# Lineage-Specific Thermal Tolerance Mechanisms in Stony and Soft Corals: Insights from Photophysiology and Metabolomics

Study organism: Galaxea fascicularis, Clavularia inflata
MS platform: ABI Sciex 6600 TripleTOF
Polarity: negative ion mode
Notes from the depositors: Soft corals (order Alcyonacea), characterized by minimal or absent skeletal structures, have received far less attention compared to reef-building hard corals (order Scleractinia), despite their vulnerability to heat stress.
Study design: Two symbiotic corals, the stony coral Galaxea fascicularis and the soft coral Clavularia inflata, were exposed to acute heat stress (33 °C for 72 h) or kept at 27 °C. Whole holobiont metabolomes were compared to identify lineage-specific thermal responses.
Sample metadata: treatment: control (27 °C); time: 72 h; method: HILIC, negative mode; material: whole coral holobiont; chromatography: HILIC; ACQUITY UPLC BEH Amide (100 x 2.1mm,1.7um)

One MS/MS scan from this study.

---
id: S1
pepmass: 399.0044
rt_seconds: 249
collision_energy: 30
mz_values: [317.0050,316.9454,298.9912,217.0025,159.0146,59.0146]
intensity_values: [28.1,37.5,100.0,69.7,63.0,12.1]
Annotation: Small ions: 59.0146 C2H3O2-. Ranked ion formulas (unconfirmed): C15H13O9P2-, score 0.46; C8H17O14P2-, score 0.30. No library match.
